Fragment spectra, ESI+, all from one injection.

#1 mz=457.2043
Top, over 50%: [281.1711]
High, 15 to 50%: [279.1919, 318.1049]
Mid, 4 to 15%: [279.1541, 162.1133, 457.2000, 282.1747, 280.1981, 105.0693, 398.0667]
Precursor loses C6H8O6 to 281.1711. Ion formula probably C20H34NaO10+. Another ion of the same compound would help confirm this. Eluted at 244 s.

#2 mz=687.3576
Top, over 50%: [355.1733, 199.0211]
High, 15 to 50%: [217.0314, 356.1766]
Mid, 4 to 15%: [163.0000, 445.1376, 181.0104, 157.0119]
Ion formula probably C32H56NaO14+. Likely class: Organooxygen compounds. Eluted at 273 s.

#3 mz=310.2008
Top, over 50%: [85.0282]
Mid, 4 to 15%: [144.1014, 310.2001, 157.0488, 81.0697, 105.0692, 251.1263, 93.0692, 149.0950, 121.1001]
Ion formula probably C15H29NNaO4+. Another ion of the same compound would help confirm this. Eluted at 236 s.

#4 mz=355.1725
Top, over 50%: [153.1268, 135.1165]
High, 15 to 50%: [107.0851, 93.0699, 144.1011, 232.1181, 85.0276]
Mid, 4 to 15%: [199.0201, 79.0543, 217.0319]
Ion formula probably C16H28NaO7+. Eluted at 272 s.
Ranked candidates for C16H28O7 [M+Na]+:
  CC1CCC(C(C)C)C(OC2OC(C(=O)O)C(O)C(O)C2O)C1, p=0.35
  something else, p=0.65

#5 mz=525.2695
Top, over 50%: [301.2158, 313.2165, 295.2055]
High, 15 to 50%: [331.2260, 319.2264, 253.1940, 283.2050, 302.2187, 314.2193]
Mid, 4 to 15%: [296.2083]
C27H41O10+; most likely C27H40O10 as [M+H]+. No structure assigned. Likely class: Steroids and steroid derivatives. Eluted at 243 s.
Ranked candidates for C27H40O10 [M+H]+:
  CC12CC(=O)C3C(CCC4CC(O)CCC43C)C1CCC2C(=O)COC1OC(C(=O)O)C(O)C(O)C1O, p=0.08
  CC12CC(=O)C3C(CCC4CC(OC5OC(C(=O)O)C(O)C(O)C5O)CCC43C)C1CCC2C(=O)CO, p=0.07
  CC12CCC(=O)CC1CCC1C2CCC2(C)C1CCC2(O)C(=O)COC1OC(C(=O)O)C(O)C(O)C1O (in silico), p=0.03
  something else, p=0.82

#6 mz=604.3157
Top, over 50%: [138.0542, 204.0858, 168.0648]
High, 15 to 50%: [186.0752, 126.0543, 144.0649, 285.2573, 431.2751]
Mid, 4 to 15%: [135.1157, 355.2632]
Low-mass fragments fit 144.0649 C6H10NO3+. Candidate ion formulas, none certain: C29H50NO10S+ (97% of fragment height). Eluted at 248 s.

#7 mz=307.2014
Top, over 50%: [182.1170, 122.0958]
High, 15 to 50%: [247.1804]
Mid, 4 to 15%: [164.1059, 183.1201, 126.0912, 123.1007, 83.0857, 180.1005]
Precursor loses C2H4O2 to 247.1804. Ion formula probably C17H27N2O3+. Eluted at 263 s.

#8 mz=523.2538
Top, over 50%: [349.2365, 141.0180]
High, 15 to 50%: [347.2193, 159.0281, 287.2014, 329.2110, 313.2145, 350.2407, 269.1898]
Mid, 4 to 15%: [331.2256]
Precursor loses C6H8O6 to 347.2193. Candidate ion formulas, none certain: C27H39O10+ (94% of fragment height). Eluted at 237 s.

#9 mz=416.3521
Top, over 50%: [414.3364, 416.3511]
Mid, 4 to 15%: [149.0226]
Ion formula probably C27H46NO2+. Eluted at 246 s.

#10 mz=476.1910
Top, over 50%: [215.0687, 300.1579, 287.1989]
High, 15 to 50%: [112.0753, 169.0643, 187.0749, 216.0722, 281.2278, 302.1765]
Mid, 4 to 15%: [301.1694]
Precursor loses C6H8O6 to 300.1579. Eluted at 257 s.

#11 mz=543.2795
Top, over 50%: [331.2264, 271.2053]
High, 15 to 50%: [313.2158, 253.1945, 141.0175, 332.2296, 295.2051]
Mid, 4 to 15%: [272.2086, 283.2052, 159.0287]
[M+H]+ of C27H42O11; a weak lead is Cortolone-3-glucuronide, CC12CC(OC3OC(C(=O)O)C(O)C(O)C3O)CCC1CCC1C2C(=O)CC2(C)C1CCC2(O)C(O)CO or something close to it. Likely class: Steroids and steroid derivatives. Eluted at 239 s.
Ranked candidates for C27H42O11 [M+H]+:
  CC12CCC(OC3OC(C(=O)O)C(O)C(O)C3O)CC1CCC1C2C(=O)CC2(C)C1CCC2(O)C(O)CO, p=0.23
  Cortolone-3-glucuronide, CC12CC(OC3OC(C(=O)O)C(O)C(O)C3O)CCC1CCC1C2C(=O)CC2(C)C1CCC2(O)C(O)CO, p=0.13
  CC12CCC(O)CC1CCC1C2C(O)CC2(C)C1CCC2(O)C(=O)COC1OC(C(=O)O)C(O)C(O)C1O, p=0.05
  something else, p=0.59

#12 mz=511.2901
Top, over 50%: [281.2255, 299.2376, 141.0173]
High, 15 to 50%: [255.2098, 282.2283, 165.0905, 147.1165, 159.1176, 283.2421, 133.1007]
Ion formula probably C27H43O9+. Eluted at 278 s.

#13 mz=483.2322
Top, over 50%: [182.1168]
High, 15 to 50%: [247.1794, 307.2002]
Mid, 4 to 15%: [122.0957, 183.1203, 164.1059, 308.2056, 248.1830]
Precursor loses C6H8O6 to 307.2002. Low-mass fragments fit 122.0957 C8H12N+. Candidate ion formulas, none certain: C23H35N2O9+ (91% of fragment height). Eluted at 237 s.

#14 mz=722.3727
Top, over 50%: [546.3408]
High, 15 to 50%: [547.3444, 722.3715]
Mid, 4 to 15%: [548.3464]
Precursor loses C6H8O6 to 546.3408. C35H57NNaO13+; most likely C35H57NO13 as [M+Na]+. No structure assigned. Another ion of the same compound would help confirm this. Eluted at 260 s.

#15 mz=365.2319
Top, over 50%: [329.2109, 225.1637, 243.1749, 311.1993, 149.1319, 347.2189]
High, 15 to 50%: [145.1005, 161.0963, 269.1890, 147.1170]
Precursor loses H2O to 347.2189, 2 H2O to 329.2109, 3 H2O to 311.1993. [M+H]+ of C21H32O5; a weak lead is Tetrahydrocortisone, CC12CCC(O)CC1CCC1C2C(=O)CC2(C)C1CCC2(O)C(=O)CO or something close to it. Likely class: Steroids and steroid derivatives. Eluted at 240 s.
Ranked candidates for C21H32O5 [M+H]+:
  Tetrahydrocortisone, CC12CCC(O)CC1CCC1C2C(=O)CC2(C)C1CCC2(O)C(=O)CO, p=0.34
  3a,11b,21-Trihydroxy-20-oxo-5b-pregnan-18-al, CC12CCC(O)CC1CCC1C2C(O)CC2(C=O)C(C(=O)CO)CCC12, p=0.13
  CC12C(=O)CC(O)CC1CCC1C2CCC2(C)C1CCC2(O)C(=O)CO, p=0.10
  something else, p=0.43

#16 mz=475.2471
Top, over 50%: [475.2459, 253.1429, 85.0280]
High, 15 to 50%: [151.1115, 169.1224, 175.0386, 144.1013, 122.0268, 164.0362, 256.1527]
C22H39N2O7S+; most likely C22H38N2O7S as [M+H]+. No structure assigned. Eluted at 243 s.
Ranked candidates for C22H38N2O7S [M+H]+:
  CCCCCC=CC(CC(=O)OC(CC(=O)[O-])C[N+](C)(C)C)SCC(NC(C)=O)C(=O)O (in silico), p=0.17
  something else, p=0.83

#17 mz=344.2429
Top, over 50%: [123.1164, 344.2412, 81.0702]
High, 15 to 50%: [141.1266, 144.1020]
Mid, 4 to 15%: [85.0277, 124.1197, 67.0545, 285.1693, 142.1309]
C18H34NO5+; most likely C18H33NO5 as [M+H]+. No structure assigned. Eluted at 258 s.

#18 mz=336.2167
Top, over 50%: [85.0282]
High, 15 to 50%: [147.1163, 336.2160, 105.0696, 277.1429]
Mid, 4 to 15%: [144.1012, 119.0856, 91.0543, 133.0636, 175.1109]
Precursor loses C3H9N to 277.1429. Tentatively the lipid CAR 12:4 (C19H29NO4, [M+H]+). Eluted at 256 s.

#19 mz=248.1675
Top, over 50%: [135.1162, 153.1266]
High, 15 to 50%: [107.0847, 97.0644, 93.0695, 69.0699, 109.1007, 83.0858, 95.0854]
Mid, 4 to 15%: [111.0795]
Low-mass fragments fit 83.0858 C6H11+, 69.0699 C5H9+. Candidate ion formulas, none certain: C12H26NO2S+ (93% of fragment height). Eluted at 262 s.

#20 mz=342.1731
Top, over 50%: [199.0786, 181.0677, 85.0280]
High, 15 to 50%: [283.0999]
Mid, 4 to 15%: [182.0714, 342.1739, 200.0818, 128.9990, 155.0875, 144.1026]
Precursor loses C3H9N to 283.0999. Low-mass fragments fit 144.1026 C7H14NO2+, 85.0280 C4H5O2+. Eluted at 276 s.

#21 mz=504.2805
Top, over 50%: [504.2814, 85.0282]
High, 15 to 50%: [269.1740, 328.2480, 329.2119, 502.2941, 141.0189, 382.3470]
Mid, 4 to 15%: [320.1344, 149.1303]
Precursor loses C6H8O6 to 328.2480. Ion formula probably C24H42NO10+. Eluted at 269 s.

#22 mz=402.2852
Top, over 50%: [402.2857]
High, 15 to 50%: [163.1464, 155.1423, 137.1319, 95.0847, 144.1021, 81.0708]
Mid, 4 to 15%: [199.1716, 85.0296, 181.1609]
C21H40NO6+; most likely C21H39NO6 as [M+H]+. No structure assigned. Eluted at 274 s.

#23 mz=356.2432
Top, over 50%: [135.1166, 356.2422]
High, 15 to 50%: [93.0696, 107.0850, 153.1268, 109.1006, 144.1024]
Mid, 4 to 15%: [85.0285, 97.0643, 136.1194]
C19H34NO5+; most likely C19H33NO5 as [M+H]+. No structure assigned. Eluted at 260 s.

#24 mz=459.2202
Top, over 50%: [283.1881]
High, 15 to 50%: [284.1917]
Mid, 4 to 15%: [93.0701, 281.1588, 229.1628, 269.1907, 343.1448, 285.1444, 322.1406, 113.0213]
Precursor loses C6H8O6 to 283.1881. C20H36NaO10+; most likely C20H36O10 as [M+Na]+. No structure assigned. A better scan would help confirm this. Eluted at 271 s.

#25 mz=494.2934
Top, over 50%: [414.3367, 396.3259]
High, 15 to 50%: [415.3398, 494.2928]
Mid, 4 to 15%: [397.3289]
Precursor loses SO3 to 414.3367. C27H44NO5S+; most likely C27H43NO5S as [M+H]+. No structure assigned. Eluted at 253 s.

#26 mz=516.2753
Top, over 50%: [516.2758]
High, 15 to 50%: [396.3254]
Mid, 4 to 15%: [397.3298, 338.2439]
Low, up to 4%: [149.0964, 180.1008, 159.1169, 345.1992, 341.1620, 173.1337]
C27H43NNaO5S+; most likely C27H43NO5S as [M+Na]+. No structure assigned. Another ion of the same compound would help confirm this. Eluted at 254 s.

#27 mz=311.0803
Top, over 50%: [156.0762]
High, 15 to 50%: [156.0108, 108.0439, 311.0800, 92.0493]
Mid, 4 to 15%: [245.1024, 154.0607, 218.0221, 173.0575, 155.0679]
Likely Sulfadimethoxine, COc1cc(NS(=O)(=O)c2ccc(N)cc2)nc(OC)n1 (C12H14N4O4S, [M+H]+). Likely class: Benzene and substituted derivatives. Eluted at 233 s.
Ranked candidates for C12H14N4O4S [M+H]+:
  Sulfadimethoxine, COc1cc(NS(=O)(=O)c2ccc(N)cc2)nc(OC)n1, p=0.79
  sulphamoprine, COc1cc(OC)nc(NS(=O)(=O)c2ccc(N)cc2)n1, p=0.09
  Sulfadoxine, COc1ncnc(NS(=O)(=O)c2ccc(N)cc2)c1OC, p=0.05
  something else, p=0.07

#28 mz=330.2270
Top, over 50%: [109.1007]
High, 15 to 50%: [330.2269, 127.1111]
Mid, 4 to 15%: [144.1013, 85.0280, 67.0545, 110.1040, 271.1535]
C17H32NO5+; most likely C17H31NO5 as [M+H]+. No structure assigned. Eluted at 232 s.

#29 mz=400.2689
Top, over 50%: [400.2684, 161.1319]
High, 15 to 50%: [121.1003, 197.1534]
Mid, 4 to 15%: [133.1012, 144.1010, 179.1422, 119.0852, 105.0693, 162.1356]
Tentatively the lipid CAR 14:2;O2 (C21H37NO6, [M+H]+). Eluted at 237 s.

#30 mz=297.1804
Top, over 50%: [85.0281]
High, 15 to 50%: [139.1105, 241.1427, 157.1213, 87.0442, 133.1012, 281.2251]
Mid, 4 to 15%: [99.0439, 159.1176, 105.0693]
Low-mass fragments fit 133.1012 C10H13+, 105.0693 C8H9+, 87.0442 C4H7O2+, 85.0281 C4H5O2+. Candidate ion formulas, none certain: C15H25N2O4+ (86% of fragment height). Eluted at 257 s.

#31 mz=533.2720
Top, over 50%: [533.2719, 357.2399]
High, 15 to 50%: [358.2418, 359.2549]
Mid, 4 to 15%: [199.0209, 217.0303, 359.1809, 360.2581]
Precursor loses C6H8O6 to 357.2399. C27H42NaO9+; most likely C27H42O9 as [M+Na]+. No structure assigned. Likely class: Steroids and steroid derivatives. Eluted at 276 s.
Ranked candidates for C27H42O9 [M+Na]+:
  17alpha-hydroxypregnanolone glucuronide, CC(=O)C1(O)CCC2C3CCC4CC(OC5OC(C(=O)O)C(O)C(O)C5O)CCC4(C)C3CCC21C, p=0.08
  CC12CCC(O)CC1CCC1C2CCC2(C)C(C(=O)COC3OC(C(=O)O)C(O)C(O)C3O)CCC12, p=0.06
  something else, p=0.86

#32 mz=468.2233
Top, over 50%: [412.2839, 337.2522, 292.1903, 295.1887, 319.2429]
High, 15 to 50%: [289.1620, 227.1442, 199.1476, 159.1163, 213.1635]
Precursor loses C6H8O6 to 292.1903. C23H34NO9+; most likely C23H33NO9 as [M+H]+. No structure assigned. A better scan would help confirm this. Eluted at 239 s.
Ranked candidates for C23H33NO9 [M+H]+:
  COc1cc(CCCCC(=O)N2CCCCC2)ccc1OC1OC(C(=O)O)C(O)C(O)C1O (in silico), p=0.15
  something else, p=0.85

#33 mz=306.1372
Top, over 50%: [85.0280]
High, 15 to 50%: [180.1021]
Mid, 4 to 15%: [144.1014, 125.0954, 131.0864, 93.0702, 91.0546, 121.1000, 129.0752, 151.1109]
Low-mass fragments fit 93.0702 C7H9+, 85.0280 C4H5O2+. Eluted at 252 s.

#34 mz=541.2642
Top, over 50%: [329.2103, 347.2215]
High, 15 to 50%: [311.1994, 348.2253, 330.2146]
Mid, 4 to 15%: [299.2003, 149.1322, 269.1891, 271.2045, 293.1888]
[M+H]+ of C27H40O11; a weak lead is CC12CCC(OC3OC(C(=O)O)C(O)C(O)C3O)CC1CCC1C2C(=O)CC2(C)C1CCC2(O)C(=O)CO or something close to it. Likely class: Steroids and steroid derivatives. Eluted at 246 s.
Ranked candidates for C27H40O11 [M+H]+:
  CC12CCC(OC3OC(C(=O)O)C(O)C(O)C3O)CC1CCC1C2C(=O)CC2(C)C1CCC2(O)C(=O)CO, p=0.33
  CC12CCC(O)CC1CCC1C2C(=O)CC2(C)C1CCC2(O)C(=O)COC1OC(C(=O)O)C(O)C(O)C1O, p=0.23
  something else, p=0.44

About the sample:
Species: Homo sapiens
Instrument: maXis
Study design: Pregnant participants took a probiotic supplement intended to promote a vaginal microbiome associated with lower risk of spontaneous preterm birth. Vaginal swabs, rectal swabs and urine were collected before and after supplementation and profiled by untargeted LC-MS/MS.
Method: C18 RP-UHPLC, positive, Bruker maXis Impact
Treatment: after probiotic supplement
Material: urine
Clinical group: pregnant
Study: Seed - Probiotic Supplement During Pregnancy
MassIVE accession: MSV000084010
